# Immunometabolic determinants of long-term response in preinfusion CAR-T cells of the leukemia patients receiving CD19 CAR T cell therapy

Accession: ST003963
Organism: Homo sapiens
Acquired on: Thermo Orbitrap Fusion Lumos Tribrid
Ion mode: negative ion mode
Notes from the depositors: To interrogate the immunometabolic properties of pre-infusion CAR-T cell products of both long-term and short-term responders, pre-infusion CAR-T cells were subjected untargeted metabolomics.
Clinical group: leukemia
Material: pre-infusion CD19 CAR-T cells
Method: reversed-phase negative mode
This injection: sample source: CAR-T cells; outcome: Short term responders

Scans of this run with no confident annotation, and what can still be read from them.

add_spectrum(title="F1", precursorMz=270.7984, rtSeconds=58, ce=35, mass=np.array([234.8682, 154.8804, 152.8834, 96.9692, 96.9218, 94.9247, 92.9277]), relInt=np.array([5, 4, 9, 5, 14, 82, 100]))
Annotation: Likely inorganic or metal-containing ion.

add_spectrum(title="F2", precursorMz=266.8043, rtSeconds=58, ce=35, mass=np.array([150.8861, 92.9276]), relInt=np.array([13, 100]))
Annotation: Likely salt cluster ion: Cl5Na4-.

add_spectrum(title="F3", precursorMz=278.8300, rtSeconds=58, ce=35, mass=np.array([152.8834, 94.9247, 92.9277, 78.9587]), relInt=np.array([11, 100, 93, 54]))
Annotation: Likely inorganic or metal-containing ion.

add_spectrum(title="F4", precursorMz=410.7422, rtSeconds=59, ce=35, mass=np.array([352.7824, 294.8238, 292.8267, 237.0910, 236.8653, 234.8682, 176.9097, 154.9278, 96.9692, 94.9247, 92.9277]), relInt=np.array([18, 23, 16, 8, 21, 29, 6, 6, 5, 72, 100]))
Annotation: Likely inorganic or metal-containing ion.

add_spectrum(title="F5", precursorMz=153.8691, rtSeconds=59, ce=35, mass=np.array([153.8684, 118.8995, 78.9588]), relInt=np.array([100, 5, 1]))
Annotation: Likely inorganic or metal-containing ion.

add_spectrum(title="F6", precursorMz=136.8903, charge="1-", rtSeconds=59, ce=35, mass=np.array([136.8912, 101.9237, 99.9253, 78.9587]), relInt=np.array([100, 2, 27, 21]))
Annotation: Likely inorganic or metal-containing ion.

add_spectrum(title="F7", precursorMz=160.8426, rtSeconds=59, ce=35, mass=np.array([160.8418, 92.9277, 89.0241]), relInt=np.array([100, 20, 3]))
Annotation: Likely inorganic or metal-containing ion. A better scan would help confirm this.

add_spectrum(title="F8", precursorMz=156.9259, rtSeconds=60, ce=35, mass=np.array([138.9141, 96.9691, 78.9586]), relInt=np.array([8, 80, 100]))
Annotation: Likely inorganic or metal-containing ion.

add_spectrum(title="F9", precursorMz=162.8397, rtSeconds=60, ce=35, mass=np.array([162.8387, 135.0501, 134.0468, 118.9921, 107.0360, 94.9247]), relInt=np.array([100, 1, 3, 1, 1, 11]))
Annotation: No formula scored well. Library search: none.

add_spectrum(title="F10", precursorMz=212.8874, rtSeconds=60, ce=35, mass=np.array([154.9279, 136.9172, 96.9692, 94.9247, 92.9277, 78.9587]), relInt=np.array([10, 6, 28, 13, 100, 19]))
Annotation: Likely inorganic or metal-containing ion.

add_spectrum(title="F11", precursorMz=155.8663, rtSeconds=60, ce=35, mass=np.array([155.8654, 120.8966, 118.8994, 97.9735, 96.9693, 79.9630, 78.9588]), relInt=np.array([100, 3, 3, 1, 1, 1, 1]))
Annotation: Likely inorganic or metal-containing ion.

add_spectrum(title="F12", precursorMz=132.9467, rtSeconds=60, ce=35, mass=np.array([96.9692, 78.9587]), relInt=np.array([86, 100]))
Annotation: Likely inorganic or metal-containing ion. A better scan would help confirm this.

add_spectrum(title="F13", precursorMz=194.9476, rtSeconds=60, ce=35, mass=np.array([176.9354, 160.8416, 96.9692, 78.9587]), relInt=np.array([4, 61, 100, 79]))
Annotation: Likely inorganic or metal-containing ion.

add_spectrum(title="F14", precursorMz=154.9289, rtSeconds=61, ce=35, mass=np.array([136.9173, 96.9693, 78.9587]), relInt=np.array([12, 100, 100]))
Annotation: Likely inorganic or metal-containing ion.

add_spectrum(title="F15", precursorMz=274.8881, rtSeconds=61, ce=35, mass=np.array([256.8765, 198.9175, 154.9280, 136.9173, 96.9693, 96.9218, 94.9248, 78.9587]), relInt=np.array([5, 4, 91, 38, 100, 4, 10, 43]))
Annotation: Likely inorganic or metal-containing ion.

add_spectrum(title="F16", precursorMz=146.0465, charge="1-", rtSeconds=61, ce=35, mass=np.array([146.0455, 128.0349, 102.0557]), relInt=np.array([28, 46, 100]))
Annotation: [M-H]- of C5H9NO4; probably glutamic acid, NC(CCC(=O)O)C(=O)O or a near isomer. Class: Carboxylic acids and derivatives.
Assigned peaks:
- 102.0557: C4H8NO2-
- 128.0349: C5H6NO3-
- 146.0455: C5H8NO4- (precursor)
Chance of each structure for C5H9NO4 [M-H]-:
- 0.48 glutamic acid, NC(CCC(=O)O)C(=O)O
- 0.52 other

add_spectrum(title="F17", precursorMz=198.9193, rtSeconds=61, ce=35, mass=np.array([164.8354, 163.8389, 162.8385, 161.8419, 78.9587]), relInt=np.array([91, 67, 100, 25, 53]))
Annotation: Likely inorganic or metal-containing ion.

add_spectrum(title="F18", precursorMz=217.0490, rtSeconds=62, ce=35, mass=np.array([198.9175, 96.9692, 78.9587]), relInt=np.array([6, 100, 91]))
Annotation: Likely inorganic or metal-containing ion. The spectrum may be mixed.

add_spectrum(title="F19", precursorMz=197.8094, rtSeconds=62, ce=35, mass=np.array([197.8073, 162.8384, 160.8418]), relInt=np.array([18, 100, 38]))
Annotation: Likely inorganic or metal-containing ion. A better scan would help confirm this.
